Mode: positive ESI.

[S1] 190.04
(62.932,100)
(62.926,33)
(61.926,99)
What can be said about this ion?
Likely inorganic or metal-containing ion. This scan alone may not settle the call. Estimated probability 0.78. Retention 13.0 min.

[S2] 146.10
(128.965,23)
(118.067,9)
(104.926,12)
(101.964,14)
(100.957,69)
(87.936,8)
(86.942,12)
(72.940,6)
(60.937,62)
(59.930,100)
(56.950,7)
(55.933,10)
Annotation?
Likely inorganic or metal-containing ion. Estimated probability 0.80. Retention 13.0 min.

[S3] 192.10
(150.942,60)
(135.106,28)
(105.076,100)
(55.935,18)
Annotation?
Likely inorganic or metal-containing ion. This scan alone may not settle the call. Estimated probability 0.78. Retention 13.0 min.

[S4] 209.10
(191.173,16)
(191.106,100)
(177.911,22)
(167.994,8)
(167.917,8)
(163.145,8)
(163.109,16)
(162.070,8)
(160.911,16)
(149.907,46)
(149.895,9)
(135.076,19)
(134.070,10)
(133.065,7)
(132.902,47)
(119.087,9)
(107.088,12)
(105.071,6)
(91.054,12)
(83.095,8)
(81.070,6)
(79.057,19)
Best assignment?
Likely inorganic or metal-containing ion. This scan alone may not settle the call. Estimated probability 0.78. Retention 13.0 min.

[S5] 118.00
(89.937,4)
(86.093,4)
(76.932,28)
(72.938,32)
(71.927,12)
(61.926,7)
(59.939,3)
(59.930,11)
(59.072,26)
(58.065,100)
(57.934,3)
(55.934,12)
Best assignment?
Likely inorganic or metal-containing ion. This scan alone may not settle the call. Estimated probability 0.78. Retention 13.0 min.

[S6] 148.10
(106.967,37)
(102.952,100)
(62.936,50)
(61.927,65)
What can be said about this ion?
Likely inorganic or metal-containing ion. This scan alone may not settle the call. Estimated probability 0.78. Retention 13.0 min.

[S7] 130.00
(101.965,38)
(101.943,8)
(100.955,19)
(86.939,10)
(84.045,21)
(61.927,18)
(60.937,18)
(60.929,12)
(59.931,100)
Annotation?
Likely inorganic or metal-containing ion. Estimated probability 0.80. Retention 13.0 min.

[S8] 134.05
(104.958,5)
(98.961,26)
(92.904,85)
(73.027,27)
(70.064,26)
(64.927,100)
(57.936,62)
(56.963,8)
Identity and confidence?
Likely inorganic or metal-containing ion. Estimated probability 0.80. Retention 13.0 min.

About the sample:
Organism: Mus musculus
Instrument: ABI Sciex 5600 TripleTOF
Run details: material: serum; treatment: none (chow diet); genotype: Ahr heterozygous (Ahr+/-); chromatography: Reversed phase; ACQUITY UPLC BEH C18 (100 x 2.1mm,1.7um)
Data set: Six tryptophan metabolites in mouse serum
